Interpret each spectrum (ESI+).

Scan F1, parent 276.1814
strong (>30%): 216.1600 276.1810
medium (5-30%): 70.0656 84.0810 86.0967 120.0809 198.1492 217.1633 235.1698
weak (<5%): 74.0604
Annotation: Precursor loses C2H4O2 to 216.1600. Fragment formulas: 216.1600 C11H22NO3+, 198.1492 C11H20NO2+, 86.0967 C5H12N+, 70.0656 C4H8N+. Ion C13H26NO5+, likely [M+H]+ of C13H25NO5; structure open. Observed at 1.9 min.

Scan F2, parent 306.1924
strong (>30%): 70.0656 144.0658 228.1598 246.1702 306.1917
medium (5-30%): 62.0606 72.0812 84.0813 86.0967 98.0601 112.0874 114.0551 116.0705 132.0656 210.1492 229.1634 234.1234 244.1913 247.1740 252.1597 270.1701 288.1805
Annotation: Precursor loses 2 H2O to 270.1701, 3 H2O to 252.1597, C2H4O2 to 246.1702. Ion C14H28NO6+, likely [M+H]+ of C14H27NO6; structure open. Observed at 1.9 min.

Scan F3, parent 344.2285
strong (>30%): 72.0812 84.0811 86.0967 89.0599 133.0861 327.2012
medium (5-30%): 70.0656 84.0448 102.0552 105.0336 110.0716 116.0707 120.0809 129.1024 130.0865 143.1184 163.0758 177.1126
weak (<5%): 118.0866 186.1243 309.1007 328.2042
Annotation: Precursor loses NH3 to 327.2012. Tentative composition C14H34NO8+. Observed at 1.9 min.

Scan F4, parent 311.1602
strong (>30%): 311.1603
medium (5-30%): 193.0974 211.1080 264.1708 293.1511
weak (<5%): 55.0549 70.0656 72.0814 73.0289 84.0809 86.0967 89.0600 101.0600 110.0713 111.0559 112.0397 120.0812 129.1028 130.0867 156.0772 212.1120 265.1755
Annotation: Precursor loses H2O to 293.1511. Low-mass fragments fit 130.0867 C6H12NO2+, 129.1028 C6H13N2O+, 111.0559 C5H7N2O+, 86.0967 C5H12N+, 84.0809 C5H10N+, 72.0814 C4H10N+, 70.0656 C4H8N+, 55.0549 C4H7+. Often a marker: 86.0967 (leucine or isoleucine immonium), 84.0809 (lysine or pipecolate immonium), 70.0656 (proline immonium); isomers are possible. Observed at 1.9 min.

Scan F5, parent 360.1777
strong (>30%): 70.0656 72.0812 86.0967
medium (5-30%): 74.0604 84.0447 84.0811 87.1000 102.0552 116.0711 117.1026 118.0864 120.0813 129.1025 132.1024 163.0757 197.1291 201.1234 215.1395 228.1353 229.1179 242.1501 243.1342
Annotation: Tentative composition C15H26N3O7+. The call may need more than this one scan. Observed at 1.9 min.

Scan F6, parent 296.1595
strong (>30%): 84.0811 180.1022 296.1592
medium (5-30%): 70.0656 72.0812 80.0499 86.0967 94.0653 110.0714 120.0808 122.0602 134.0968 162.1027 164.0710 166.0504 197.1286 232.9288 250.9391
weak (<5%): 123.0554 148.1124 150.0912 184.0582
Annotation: Tentative composition C14H22N3O4+. A better scan would help confirm this. Observed at 1.9 min.
Ranked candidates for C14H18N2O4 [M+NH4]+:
tyrosyl-proline, NC(Cc1ccc(O)cc1)C(=O)N1CCCC1C(=O)O, p=12%
prolyltyrosine, O=C(O)C(Cc1ccc(O)cc1)NC(=O)C1CCCN1, p=4%
something else, p=84%

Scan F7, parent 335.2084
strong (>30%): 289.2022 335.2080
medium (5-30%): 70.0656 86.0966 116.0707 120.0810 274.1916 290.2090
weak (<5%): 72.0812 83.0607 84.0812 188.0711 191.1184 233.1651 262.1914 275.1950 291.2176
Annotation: Precursor loses CH2O2 to 289.2022. Tentative composition C17H27N4O3+. Another ion of the same compound would help confirm this. Observed at 1.9 min.

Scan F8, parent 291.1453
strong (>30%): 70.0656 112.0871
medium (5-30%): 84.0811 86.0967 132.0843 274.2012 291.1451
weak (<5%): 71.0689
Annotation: Tentative composition C14H19N4O3+. The call may need more than this one scan. Observed at 2.0 min.
Ranked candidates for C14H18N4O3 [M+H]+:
N=C(N)NCC(O)CC(=O)NC(=O)C=Cc1ccccc1 (in silico), p=11%
something else, p=89%

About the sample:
Organism: Mus musculus
MS platform: Q Exactive
Strain: C57BL/6N
Material: feces
Method: C18 UHPLC, Q Exactive, positive mode
Project: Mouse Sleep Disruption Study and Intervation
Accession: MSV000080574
